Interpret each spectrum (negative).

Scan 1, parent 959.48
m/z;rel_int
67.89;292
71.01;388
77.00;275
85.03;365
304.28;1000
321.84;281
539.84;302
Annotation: Best ion formula, uncertain: C47H75O20-. This ion alone may not settle the call.

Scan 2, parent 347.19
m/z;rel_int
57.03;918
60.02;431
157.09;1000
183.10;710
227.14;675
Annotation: Composition C20H27O5-; not identified further.

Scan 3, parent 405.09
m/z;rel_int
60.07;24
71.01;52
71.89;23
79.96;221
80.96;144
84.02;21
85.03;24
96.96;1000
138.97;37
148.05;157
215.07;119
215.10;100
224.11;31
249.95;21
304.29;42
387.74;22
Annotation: Ion C16H21O10S-, likely [M-H]- of C16H22O10S; structure open.

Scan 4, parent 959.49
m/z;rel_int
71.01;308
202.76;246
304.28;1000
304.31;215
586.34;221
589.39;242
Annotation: Best ion formula, uncertain: C47H75O20-. This ion alone may not settle the call.

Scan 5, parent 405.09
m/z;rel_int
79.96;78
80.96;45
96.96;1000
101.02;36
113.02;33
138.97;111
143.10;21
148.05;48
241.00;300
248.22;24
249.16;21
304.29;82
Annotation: Ion C16H21O10S-, likely [M-H]- of C16H22O10S; structure open.

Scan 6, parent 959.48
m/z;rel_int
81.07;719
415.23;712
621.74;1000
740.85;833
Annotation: Best ion formula, uncertain: C47H75O20-. This ion alone may not settle the call.

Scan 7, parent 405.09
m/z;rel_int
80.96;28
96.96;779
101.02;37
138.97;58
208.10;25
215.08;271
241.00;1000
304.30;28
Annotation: Ion C16H21O10S-, likely [M-H]- of C16H22O10S; structure open.

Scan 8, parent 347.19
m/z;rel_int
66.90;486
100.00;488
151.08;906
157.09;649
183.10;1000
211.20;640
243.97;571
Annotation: Best ion formula, uncertain: C20H27O5-. This scan alone may not settle the call.

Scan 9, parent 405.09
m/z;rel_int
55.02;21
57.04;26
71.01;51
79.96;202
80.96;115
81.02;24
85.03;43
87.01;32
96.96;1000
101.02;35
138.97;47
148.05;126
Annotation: Ion C16H21O10S-, likely [M-H]- of C16H22O10S; structure open.

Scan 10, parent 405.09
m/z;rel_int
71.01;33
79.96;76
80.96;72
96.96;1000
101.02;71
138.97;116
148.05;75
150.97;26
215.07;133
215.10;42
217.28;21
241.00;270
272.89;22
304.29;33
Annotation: Ion C16H21O10S-, likely [M-H]- of C16H22O10S; structure open.

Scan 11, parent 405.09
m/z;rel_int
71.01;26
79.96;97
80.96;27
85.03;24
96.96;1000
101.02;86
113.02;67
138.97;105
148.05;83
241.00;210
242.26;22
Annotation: Ion C16H21O10S-, likely [M-H]- of C16H22O10S; structure open.

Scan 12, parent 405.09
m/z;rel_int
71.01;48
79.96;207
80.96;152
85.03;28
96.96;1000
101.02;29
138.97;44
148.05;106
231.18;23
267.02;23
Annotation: Ion C16H21O10S-, likely [M-H]- of C16H22O10S; structure open.

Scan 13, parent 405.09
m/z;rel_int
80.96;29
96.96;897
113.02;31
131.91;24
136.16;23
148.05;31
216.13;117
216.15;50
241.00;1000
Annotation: Ion C16H21O10S-, likely [M-H]- of C16H22O10S; structure open.

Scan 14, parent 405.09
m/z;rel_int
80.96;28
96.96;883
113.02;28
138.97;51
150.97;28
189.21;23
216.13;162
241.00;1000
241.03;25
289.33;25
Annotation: Ion C16H21O10S-, likely [M-H]- of C16H22O10S; structure open.

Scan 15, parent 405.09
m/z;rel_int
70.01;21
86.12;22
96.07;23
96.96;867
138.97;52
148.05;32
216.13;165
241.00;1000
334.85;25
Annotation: Ion C16H21O10S-, likely [M-H]- of C16H22O10S; structure open.

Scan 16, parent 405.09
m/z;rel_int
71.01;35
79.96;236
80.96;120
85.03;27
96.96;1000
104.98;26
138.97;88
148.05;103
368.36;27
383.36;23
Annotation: Ion C16H21O10S-, likely [M-H]- of C16H22O10S; structure open.

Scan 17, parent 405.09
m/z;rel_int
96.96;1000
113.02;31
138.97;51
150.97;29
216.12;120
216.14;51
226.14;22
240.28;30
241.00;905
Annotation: Ion C16H21O10S-, likely [M-H]- of C16H22O10S; structure open.

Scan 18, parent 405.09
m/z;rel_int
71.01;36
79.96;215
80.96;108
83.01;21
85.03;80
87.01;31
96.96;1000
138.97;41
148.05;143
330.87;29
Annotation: Ion C16H21O10S-, likely [M-H]- of C16H22O10S; structure open.

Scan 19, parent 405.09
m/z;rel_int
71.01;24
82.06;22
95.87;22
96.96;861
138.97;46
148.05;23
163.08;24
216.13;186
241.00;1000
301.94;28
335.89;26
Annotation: Ion C16H21O10S-, likely [M-H]- of C16H22O10S; structure open.

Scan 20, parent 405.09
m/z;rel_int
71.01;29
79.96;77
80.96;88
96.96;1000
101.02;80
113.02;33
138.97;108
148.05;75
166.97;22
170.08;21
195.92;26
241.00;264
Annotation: Ion C16H21O10S-, likely [M-H]- of C16H22O10S; structure open.

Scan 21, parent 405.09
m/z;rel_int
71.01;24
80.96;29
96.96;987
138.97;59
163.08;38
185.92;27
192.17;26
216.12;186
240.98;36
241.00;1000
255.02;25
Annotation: Ion C16H21O10S-, likely [M-H]- of C16H22O10S; structure open.

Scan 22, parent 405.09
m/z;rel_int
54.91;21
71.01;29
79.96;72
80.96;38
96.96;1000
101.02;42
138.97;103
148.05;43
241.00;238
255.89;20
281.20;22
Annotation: Ion C16H21O10S-, likely [M-H]- of C16H22O10S; structure open.
